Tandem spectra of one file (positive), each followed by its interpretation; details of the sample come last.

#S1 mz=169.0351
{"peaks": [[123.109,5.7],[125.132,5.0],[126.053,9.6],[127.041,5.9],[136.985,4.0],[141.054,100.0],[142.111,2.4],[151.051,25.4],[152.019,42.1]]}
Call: Ion formula C5H5N4O3+; adduct and structure open. This scan alone may not settle the call. Some main peaks are unassigned, so the spectrum may be mixed. Retention 196 s.

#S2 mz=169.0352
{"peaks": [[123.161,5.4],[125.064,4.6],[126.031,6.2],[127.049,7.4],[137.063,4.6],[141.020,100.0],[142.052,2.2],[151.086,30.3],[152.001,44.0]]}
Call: Ion formula C5H5N4O3+; adduct and structure open. This scan alone may not settle the call. Some main peaks are unassigned, so the spectrum may be mixed. Retention 192 s.

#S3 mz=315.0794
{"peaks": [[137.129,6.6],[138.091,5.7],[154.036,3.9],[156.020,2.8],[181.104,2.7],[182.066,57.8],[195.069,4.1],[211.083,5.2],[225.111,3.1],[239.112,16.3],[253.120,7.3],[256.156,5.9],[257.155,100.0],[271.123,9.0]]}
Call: Ion formula C10H16N2NaO8+; adduct and structure open. This scan alone may not settle the call. Some main peaks are unassigned, so the spectrum may be mixed. Retention 195 s.

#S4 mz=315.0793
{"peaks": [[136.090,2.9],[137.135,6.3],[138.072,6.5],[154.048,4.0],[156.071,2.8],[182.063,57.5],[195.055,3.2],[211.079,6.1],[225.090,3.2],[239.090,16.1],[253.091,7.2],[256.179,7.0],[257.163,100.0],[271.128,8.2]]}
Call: Ion formula C10H16N2NaO8+; adduct and structure open. This scan alone may not settle the call. Some main peaks are unassigned, so the spectrum may be mixed. Retention 198 s.

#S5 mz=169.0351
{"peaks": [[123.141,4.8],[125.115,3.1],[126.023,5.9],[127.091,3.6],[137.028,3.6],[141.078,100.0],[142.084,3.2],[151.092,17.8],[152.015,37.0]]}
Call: Ion formula probably C5H5N4O3+. This scan alone may not settle the call. Some main peaks are unassigned, so the spectrum may be mixed. Retention 199 s.

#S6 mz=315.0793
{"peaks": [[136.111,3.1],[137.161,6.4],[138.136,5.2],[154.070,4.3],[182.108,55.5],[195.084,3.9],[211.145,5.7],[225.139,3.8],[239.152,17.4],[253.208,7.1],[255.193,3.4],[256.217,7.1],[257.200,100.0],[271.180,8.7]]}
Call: Ion formula probably C10H16N2NaO8+. This scan alone may not settle the call. Some main peaks are unassigned, so the spectrum may be mixed. Retention 196 s.

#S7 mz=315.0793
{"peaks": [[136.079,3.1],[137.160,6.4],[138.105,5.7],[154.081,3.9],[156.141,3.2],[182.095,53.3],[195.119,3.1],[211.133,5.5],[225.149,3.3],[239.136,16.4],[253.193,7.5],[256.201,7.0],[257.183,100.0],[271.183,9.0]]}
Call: Ion formula C10H16N2NaO8+; adduct and structure open. This scan alone may not settle the call. Some main peaks are unassigned, so the spectrum may be mixed. Retention 199 s.

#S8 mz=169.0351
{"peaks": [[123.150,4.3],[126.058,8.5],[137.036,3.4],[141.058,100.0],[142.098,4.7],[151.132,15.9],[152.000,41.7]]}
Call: Ion formula probably C5H5N4O3+. This scan alone may not settle the call. Some main peaks are unassigned, so the spectrum may be mixed. Retention 203 s.

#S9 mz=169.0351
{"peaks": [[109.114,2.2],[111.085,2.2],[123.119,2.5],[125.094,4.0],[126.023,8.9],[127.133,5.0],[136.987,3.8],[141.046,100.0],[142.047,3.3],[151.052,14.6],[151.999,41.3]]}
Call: Ion formula probably C5H5N4O3+. This scan alone may not settle the call. Some main peaks are unassigned, so the spectrum may be mixed. Retention 201 s.

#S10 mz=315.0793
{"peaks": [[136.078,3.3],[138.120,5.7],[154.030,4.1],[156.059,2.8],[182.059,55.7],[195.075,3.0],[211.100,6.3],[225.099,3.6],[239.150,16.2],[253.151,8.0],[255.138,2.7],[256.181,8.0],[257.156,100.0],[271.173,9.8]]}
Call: Ion formula probably C10H16N2NaO8+. This scan alone may not settle the call. Some main peaks are unassigned, so the spectrum may be mixed. Retention 191 s.

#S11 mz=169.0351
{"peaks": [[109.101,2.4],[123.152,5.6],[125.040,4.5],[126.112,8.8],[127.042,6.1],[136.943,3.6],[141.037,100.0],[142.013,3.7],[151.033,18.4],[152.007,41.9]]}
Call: Ion formula probably C5H5N4O3+. This scan alone may not settle the call. Retention 197 s.

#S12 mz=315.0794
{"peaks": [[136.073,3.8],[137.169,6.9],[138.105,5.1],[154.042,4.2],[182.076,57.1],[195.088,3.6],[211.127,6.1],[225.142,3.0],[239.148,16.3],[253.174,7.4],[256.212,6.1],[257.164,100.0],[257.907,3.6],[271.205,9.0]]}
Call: Ion formula probably C10H16N2NaO8+. This scan alone may not settle the call. Some main peaks are unassigned, so the spectrum may be mixed. Retention 194 s.

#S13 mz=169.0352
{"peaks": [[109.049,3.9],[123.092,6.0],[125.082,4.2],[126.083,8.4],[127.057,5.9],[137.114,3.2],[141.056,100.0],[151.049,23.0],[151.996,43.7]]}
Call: Ion formula probably C5H5N4O3+. This scan alone may not settle the call. Some main peaks are unassigned, so the spectrum may be mixed. Retention 191 s.

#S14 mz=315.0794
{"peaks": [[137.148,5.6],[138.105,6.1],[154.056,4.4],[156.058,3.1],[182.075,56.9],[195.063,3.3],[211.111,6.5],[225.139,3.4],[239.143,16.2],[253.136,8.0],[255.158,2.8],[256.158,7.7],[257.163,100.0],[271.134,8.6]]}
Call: Ion formula C10H16N2NaO8+; adduct and structure open. This scan alone may not settle the call. Some main peaks are unassigned, so the spectrum may be mixed. Retention 200 s.

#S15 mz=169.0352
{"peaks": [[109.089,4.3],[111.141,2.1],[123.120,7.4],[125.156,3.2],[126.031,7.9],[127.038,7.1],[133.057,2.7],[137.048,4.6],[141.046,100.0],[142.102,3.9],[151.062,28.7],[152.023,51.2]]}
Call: Ion formula probably C5H5N4O3+. Some main peaks are unassigned, so the spectrum may be mixed. Retention 194 s.

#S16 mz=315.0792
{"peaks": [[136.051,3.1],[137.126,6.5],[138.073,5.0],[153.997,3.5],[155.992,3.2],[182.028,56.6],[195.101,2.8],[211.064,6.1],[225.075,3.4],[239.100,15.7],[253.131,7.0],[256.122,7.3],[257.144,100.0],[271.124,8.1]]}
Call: Ion formula probably C10H16N2NaO8+. This scan alone may not settle the call. Some main peaks are unassigned, so the spectrum may be mixed. Retention 188 s.

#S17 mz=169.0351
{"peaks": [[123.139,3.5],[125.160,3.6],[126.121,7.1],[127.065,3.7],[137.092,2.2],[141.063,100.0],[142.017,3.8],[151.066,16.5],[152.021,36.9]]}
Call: Ion formula C5H5N4O3+; adduct and structure open. This scan alone may not settle the call. Some main peaks are unassigned, so the spectrum may be mixed. Retention 200 s.

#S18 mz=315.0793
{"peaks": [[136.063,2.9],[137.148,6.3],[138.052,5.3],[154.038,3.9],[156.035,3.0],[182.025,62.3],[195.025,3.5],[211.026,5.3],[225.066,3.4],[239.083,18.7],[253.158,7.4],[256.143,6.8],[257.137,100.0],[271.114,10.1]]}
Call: Ion formula C10H16N2NaO8+; adduct and structure open. This scan alone may not settle the call. Some main peaks are unassigned, so the spectrum may be mixed. Retention 192 s.

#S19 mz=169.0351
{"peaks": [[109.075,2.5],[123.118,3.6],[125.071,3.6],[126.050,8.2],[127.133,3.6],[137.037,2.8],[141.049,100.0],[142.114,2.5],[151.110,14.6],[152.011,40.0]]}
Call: Ion formula probably C5H5N4O3+. This scan alone may not settle the call. Some main peaks are unassigned, so the spectrum may be mixed. Retention 202 s.

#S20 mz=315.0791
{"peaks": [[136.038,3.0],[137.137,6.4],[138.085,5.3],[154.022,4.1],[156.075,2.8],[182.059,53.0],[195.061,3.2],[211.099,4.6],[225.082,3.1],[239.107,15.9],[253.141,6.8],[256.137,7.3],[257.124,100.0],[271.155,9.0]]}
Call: Ion formula probably C10H16N2NaO8+. This scan alone may not settle the call. Some main peaks are unassigned, so the spectrum may be mixed. Retention 189 s.

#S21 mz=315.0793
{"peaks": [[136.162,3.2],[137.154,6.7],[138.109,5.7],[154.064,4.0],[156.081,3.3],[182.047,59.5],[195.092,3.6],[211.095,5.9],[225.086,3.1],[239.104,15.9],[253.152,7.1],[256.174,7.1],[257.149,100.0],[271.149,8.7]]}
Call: Ion formula C10H16N2NaO8+; adduct and structure open. This scan alone may not settle the call. Some main peaks are unassigned, so the spectrum may be mixed. Retention 201 s.

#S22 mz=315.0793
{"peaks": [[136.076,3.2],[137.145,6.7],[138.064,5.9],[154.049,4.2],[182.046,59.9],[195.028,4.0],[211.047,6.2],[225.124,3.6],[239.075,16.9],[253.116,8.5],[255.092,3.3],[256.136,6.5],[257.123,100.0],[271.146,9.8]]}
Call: Ion formula probably C10H16N2NaO8+. This scan alone may not settle the call. Some main peaks are unassigned, so the spectrum may be mixed. Retention 197 s.

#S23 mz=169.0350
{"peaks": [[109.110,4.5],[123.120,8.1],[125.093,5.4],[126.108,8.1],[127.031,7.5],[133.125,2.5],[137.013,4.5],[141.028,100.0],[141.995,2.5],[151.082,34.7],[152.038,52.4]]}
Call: Ion formula C5H5N4O3+; adduct and structure open. This scan alone may not settle the call. Retention 189 s.

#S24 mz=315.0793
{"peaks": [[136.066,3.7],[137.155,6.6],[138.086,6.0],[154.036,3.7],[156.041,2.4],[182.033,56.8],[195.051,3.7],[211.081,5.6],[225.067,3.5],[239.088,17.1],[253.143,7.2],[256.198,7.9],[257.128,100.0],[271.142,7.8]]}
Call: Ion formula probably C10H16N2NaO8+. This scan alone may not settle the call. Some main peaks are unassigned, so the spectrum may be mixed. Retention 190 s.

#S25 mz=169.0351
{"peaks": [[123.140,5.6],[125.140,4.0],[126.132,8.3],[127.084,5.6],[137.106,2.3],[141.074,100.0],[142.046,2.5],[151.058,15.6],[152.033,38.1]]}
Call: Ion formula C5H5N4O3+; adduct and structure open. This scan alone may not settle the call. Some main peaks are unassigned, so the spectrum may be mixed. Retention 198 s.

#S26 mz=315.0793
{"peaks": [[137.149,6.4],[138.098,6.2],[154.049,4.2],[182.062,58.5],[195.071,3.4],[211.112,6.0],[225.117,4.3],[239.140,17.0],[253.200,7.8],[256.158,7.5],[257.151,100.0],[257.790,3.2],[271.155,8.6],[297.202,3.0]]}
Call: Ion formula probably C10H16N2NaO8+. This scan alone may not settle the call. Some main peaks are unassigned, so the spectrum may be mixed. Retention 203 s.

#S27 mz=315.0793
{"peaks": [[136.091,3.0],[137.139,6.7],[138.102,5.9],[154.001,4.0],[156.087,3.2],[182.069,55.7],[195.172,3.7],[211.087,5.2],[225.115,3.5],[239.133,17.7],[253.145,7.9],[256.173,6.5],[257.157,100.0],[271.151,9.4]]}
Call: Ion formula probably C10H16N2NaO8+. This scan alone may not settle the call. Some main peaks are unassigned, so the spectrum may be mixed. Retention 202 s.

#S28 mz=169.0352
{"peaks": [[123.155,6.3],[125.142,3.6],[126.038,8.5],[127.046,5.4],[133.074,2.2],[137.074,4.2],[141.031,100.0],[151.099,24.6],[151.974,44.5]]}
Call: Ion formula probably C5H5N4O3+. This scan alone may not settle the call. Some main peaks are unassigned, so the spectrum may be mixed. Retention 195 s.

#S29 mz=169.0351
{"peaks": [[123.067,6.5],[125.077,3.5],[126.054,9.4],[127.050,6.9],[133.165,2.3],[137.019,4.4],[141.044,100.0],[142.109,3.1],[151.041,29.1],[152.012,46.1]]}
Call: Ion formula C5H5N4O3+; adduct and structure open. This scan alone may not settle the call. Retention 190 s.

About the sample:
Sample origin: Homo sapiens
Acquired on: LTQ Orbitrap Velos (Thermo Scientific)
Preparation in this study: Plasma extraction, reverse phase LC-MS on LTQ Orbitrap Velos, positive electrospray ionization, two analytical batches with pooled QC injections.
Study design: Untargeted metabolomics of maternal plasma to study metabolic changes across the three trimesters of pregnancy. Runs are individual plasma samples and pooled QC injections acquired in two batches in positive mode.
Sample metadata: material: maternal plasma
Dataset: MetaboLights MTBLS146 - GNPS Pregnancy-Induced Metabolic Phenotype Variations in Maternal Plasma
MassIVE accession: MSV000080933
